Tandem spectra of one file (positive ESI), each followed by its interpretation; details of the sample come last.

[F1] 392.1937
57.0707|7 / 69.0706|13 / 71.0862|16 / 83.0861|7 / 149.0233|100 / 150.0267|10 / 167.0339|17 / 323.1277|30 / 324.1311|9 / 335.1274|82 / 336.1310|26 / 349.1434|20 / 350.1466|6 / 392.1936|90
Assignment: By mass alone: 83.0861 C6H11+, 71.0862 C5H11+, 69.0706 C5H9+. RT = 60.6 min

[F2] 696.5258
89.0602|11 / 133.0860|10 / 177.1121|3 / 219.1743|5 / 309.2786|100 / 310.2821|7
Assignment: Tentatively CCCCCCCCC=CCCCCCCCC(=O)OCCOCCOCCOCCOCCOCCOCCOCCOCCO or a related isomer (C36H70O11, [M+NH4]+). Class: Fatty Acyls. RT = 60.1 min.
Peak formulas, by exact mass: 89.0602 C4H9O2+; 133.0860 C6H13O3+; 219.1743 C15H23O+; 309.2786 C20H37O2+
Structure candidates for C36H70O11 [M+NH4]+, most likely first: CCCCCCCCC=CCCCCCCCC(=O)OCCOCCOCCOCCOCCOCCOCCOCCOCCO: 64%; not listed: 36%

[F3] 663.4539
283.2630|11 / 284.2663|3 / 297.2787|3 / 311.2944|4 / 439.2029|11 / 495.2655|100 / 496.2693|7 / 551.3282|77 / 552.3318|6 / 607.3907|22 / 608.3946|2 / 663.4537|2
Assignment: [M+H]+ of C42H63O4P; probably Tris(2,4-di-tert-butylphenyl)phosphate, CC(C)(C)c1ccc(OP(=O)(Oc2ccc(C(C)(C)C)cc2C(C)(C)C)Oc2ccc(C(C)(C)C)cc2C(C)(C)C)c(C(C)(C)C)c1 or a near isomer. RT = 60.6 min.
Peak formulas, by exact mass: 439.2029 C26H32O4P+; 495.2655 C30H40O4P+; 551.3282 C34H48O4P+; 607.3907 C38H56O4P+ (loss of C4H8); 663.4537 C42H64O4P+ precursor
Structure candidates for C42H63O4P [M+H]+, most likely first: Tris(2,4-di-tert-butylphenyl)phosphate, CC(C)(C)c1ccc(OP(=O)(Oc2ccc(C(C)(C)C)cc2C(C)(C)C)Oc2ccc(C(C)(C)C)cc2C(C)(C)C)c(C(C)(C)C)c1: 39%; tris(3,5-ditert-butylphenyl) phosphate, CC(C)(C)c1cc(OP(=O)(Oc2cc(C(C)(C)C)cc(C(C)(C)C)c2)Oc2cc(C(C)(C)C)cc(C(C)(C)C)c2)cc(C(C)(C)C)c1: 4%; not listed: 57%

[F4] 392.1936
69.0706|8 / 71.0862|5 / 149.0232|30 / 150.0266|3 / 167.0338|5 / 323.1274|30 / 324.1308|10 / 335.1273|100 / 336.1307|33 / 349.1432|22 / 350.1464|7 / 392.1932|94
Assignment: Best ion formula, uncertain: C25H27O4+. What was isolated is the M+1 isotope of that ion. RT = 59.8 min

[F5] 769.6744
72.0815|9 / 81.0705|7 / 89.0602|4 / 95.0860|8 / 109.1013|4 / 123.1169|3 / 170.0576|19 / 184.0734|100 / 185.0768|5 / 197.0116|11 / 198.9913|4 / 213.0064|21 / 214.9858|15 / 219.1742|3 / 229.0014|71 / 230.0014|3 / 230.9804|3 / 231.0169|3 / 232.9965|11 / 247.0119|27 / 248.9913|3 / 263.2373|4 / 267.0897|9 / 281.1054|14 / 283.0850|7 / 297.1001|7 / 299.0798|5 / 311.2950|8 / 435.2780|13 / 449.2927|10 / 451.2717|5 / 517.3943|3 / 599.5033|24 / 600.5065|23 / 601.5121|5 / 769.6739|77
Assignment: By mass alone: 95.0860 C7H11+, 81.0705 C6H9+, 72.0815 C4H10N+. RT = 60.2 min

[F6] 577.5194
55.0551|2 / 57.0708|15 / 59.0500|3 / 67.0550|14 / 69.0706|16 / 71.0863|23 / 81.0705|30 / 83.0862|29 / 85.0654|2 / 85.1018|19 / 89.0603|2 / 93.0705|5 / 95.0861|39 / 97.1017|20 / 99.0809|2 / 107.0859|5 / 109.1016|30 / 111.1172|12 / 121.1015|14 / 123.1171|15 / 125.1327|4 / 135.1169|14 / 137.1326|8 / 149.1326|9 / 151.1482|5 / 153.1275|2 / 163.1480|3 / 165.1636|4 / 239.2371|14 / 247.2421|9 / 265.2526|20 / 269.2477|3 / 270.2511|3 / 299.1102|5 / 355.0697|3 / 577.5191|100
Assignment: Best ion formula, uncertain: C37H69O4+. RT = 60.8 min.
Peak formulas, by exact mass: 55.0551 C4H7+; 57.0708 C4H9+; 59.0500 C3H7O+; 67.0550 C5H7+; 69.0706 C5H9+; 71.0863 C5H11+; 81.0705 C6H9+; 83.0862 C6H11+; 85.0654 C5H9O+; 85.1018 C6H13+; 93.0705 C7H9+; 95.0861 C7H11+; 97.1017 C7H13+; 99.0809 C6H11O+; 107.0859 C8H11+; 109.1016 C8H13+; 111.1172 C8H15+; 121.1015 C9H13+; 123.1171 C9H15+; 125.1327 C9H17+; 135.1169 C10H15+; 137.1326 C10H17+; 149.1326 C11H17+; 151.1482 C11H19+; 153.1275 C10H17O+; 163.1480 C12H19+; 165.1636 C12H21+; 239.2371 C16H31O+; 247.2421 C18H31+; 265.2526 C18H33O+; 269.2477 C17H33O2+; 577.5191 C37H69O4+ precursor

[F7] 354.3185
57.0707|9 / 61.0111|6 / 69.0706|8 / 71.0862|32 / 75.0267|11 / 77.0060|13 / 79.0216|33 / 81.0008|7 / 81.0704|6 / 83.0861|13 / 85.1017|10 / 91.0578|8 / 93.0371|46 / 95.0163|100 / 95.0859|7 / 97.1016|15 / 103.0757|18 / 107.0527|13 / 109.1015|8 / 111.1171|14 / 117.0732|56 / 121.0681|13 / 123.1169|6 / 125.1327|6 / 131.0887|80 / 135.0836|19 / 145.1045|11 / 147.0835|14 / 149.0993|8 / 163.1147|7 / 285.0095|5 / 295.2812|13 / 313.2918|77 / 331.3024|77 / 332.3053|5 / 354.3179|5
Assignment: By mass alone: 125.1327 C9H17+, 123.1169 C9H15+, 111.1171 C8H15+, 109.1015 C8H13+, 103.0757 C5H11O2+, 97.1016 C7H13+, 95.0859 C7H11+, 85.1017 C6H13+, 83.0861 C6H11+, 81.0704 C6H9+, 71.0862 C5H11+, 69.0706 C5H9+. RT = 60.3 min

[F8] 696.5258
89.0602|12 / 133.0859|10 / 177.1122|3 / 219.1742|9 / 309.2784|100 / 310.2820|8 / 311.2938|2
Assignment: Composition C36H74NO11+; not identified further. RT = 59.8 min

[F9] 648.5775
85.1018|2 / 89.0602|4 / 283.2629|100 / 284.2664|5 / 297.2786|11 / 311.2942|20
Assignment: Formula candidates: C37H78NO7+ (score 0.85, explains 88%). If C37H78NO7+: fragments: 311.2942 C20H39O2+, 297.2786 C19H37O2+, 283.2629 C18H35O2+. RT = 59.6 min

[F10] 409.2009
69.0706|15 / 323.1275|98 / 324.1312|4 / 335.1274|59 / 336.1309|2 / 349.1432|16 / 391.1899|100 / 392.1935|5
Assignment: Ion C25H29O5+, likely [M+H]+ of C25H28O5; structure open. RT = 59.6 min

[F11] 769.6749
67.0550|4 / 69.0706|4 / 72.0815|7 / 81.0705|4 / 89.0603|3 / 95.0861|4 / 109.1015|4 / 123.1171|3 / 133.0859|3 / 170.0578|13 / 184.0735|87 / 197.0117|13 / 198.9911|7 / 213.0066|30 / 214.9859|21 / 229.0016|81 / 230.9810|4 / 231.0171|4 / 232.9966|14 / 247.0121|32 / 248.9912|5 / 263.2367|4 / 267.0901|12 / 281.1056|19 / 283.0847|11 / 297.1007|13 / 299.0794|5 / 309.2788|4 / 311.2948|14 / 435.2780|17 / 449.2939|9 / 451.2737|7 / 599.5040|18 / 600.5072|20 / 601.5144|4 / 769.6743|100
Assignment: By mass alone: 95.0861 C7H11+, 72.0815 C4H10N+. RT = 60.8 min

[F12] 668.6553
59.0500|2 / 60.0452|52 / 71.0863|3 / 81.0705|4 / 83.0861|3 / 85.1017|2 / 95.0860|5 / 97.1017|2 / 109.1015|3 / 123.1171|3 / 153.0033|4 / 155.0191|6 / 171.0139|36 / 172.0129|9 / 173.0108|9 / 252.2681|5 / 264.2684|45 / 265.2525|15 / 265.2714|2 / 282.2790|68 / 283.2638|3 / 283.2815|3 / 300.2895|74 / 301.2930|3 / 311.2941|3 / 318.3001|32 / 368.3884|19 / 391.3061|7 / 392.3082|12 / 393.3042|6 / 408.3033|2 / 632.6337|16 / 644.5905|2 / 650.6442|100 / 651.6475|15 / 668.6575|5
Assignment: A weak lead: Cer 42:0;O3, C42H85NO4, [M+H]+. RT = 60.4 min.
Peak formulas, by exact mass: 60.0452 C2H6NO+; 81.0705 C6H9+; 95.0860 C7H11+; 264.2684 C18H34N+; 265.2525 C18H33O+; 282.2790 C18H36NO+; 300.2895 C18H38NO2+; 318.3001 C18H40NO3+; 368.3884 C24H50NO+; 632.6337 C42H82NO2+ (loss of 2 H2O); 650.6442 C42H84NO3+ (loss of H2O); 668.6575 C42H86NO4+ precursor

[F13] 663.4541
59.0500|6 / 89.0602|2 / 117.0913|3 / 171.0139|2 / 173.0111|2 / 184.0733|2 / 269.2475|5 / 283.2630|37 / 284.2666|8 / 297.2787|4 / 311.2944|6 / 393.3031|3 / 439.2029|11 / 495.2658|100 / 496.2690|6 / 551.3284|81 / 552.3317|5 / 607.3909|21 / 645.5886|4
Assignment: [M+H]+ of C42H63O4P; best candidate, uncertain: Tris(2,4-di-tert-butylphenyl)phosphate, CC(C)(C)c1ccc(OP(=O)(Oc2ccc(C(C)(C)C)cc2C(C)(C)C)Oc2ccc(C(C)(C)C)cc2C(C)(C)C)c(C(C)(C)C)c1. Class: Organic phosphoric acids and derivatives. RT = 60.1 min.
Peak formulas, by exact mass: 59.0500 C3H7O+; 439.2029 C26H32O4P+; 495.2658 C30H40O4P+; 551.3284 C34H48O4P+; 607.3909 C38H56O4P+ (loss of C4H8)
Structure candidates for C42H63O4P [M+H]+, most likely first: Tris(2,4-di-tert-butylphenyl)phosphate, CC(C)(C)c1ccc(OP(=O)(Oc2ccc(C(C)(C)C)cc2C(C)(C)C)Oc2ccc(C(C)(C)C)cc2C(C)(C)C)c(C(C)(C)C)c1: 56%; tris(3,5-ditert-butylphenyl) phosphate, CC(C)(C)c1cc(OP(=O)(Oc2cc(C(C)(C)C)cc(C(C)(C)C)c2)Oc2cc(C(C)(C)C)cc(C(C)(C)C)c2)cc(C(C)(C)C)c1: 13%; tris(2,5-ditert-butylphenyl) phosphate, CC(C)(C)c1ccc(C(C)(C)C)c(OP(=O)(Oc2cc(C(C)(C)C)ccc2C(C)(C)C)Oc2cc(C(C)(C)C)ccc2C(C)(C)C)c1: 4%; not listed: 27%

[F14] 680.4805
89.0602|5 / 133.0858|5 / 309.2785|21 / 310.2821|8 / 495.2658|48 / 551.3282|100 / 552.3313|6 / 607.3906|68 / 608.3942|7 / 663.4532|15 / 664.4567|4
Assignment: [M+NH4]+ of C42H63O4P; best candidate, uncertain: Tris(2,4-di-tert-butylphenyl)phosphate, CC(C)(C)c1ccc(OP(=O)(Oc2ccc(C(C)(C)C)cc2C(C)(C)C)Oc2ccc(C(C)(C)C)cc2C(C)(C)C)c(C(C)(C)C)c1. RT = 60.4 min.
Peak formulas, by exact mass: 495.2658 C30H40O4P+; 551.3282 C34H48O4P+; 607.3906 C38H56O4P+ (loss of C4H11N); 663.4532 C42H64O4P+ (loss of NH3)
Structure candidates for C42H63O4P [M+NH4]+, most likely first: Tris(2,4-di-tert-butylphenyl)phosphate, CC(C)(C)c1ccc(OP(=O)(Oc2ccc(C(C)(C)C)cc2C(C)(C)C)Oc2ccc(C(C)(C)C)cc2C(C)(C)C)c(C(C)(C)C)c1: 51%; not listed: 49%

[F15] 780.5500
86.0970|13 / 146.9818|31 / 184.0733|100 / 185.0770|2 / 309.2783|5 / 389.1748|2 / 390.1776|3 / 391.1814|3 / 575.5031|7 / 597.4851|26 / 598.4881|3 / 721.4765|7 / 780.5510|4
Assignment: Probably PC 36:5, C44H78NO8P, as [M+H]+. RT = 60.1 min.
Peak formulas, by exact mass: 86.0970 C5H12N+; 184.0733 C5H15NO4P+; 575.5031 C37H67O4+; 597.4851 C32H70O7P+; 780.5510 C44H79NO8P+ precursor

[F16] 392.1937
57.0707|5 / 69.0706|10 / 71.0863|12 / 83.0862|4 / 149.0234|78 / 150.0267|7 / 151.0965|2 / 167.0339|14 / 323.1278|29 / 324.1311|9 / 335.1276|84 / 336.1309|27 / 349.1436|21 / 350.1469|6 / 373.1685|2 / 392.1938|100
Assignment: By mass alone: 83.0862 C6H11+, 71.0863 C5H11+, 69.0706 C5H9+. RT = 60.4 min

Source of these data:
Organism: Aspergillus nidulans
MS platform: Q Exactive
Preparation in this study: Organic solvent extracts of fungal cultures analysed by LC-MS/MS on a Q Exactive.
Extract: organic solvent extract
Genotype: wild type
Strain: FGSC A4
Dataset: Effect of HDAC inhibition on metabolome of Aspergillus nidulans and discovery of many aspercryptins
Tags: HDAC inhibition, natural products, Secondary Metabolites, aspercryptin, fellutamide
